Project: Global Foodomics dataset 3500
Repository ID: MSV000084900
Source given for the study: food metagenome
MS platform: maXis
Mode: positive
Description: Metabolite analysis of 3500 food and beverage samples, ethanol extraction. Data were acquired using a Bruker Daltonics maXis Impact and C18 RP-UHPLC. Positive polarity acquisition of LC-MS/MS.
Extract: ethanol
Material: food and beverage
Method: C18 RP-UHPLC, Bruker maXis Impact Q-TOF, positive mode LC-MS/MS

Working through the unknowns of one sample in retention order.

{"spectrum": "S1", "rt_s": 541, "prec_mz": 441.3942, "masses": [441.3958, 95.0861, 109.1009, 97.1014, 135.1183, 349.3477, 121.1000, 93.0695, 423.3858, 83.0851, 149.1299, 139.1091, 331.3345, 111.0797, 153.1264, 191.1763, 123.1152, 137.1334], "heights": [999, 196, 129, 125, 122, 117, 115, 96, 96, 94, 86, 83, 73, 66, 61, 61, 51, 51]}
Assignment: A weak lead: MG 24:1, C27H52O4, [M+H]+. Estimated probability 0.64.
Annotated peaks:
441.3958 precursor
349.3477 C24H45O+ (C3H8O3 lost)
331.3345 C24H43+
153.1264 C10H17O+
123.1152 C9H15+
121.1000 C9H13+
111.0797 C7H11O+
109.1009 C8H13+
97.1014 C7H13+
95.0861 C7H11+
93.0695 C7H9+
83.0851 C6H11+

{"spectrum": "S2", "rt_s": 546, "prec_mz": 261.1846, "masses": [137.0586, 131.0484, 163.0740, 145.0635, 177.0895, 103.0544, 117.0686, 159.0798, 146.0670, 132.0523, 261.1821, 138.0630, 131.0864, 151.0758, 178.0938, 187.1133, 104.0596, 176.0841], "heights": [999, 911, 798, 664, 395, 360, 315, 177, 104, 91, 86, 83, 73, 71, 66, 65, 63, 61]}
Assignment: Tentatively Paradol, CCCCCCCC(=O)CCc1ccc(O)c(OC)c1 or a related isomer (C17H26O3, [M+H-H2O]+). Class: Phenols. Estimated probability 0.52.
Possible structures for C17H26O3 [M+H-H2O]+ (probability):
Paradol, CCCCCCCC(=O)CCc1ccc(O)c(OC)c1 (0.39)
other (0.61)
Annotated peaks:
261.1821 precursor
177.0895 C11H13O2+ (C6H12 lost)
163.0740 C10H11O2+ (C7H14 lost)
159.0798 C11H11O+
151.0758 C9H11O2+
145.0635 C10H9O+
131.0484 C9H7O+
117.0686 C9H9+
103.0544 C8H7+

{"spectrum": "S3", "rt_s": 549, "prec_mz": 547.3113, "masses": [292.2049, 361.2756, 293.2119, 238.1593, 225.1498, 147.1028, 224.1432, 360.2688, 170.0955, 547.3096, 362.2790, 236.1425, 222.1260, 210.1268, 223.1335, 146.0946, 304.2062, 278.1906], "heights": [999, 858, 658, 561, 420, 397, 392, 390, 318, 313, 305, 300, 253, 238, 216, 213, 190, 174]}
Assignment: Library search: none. Formula: undetermined.
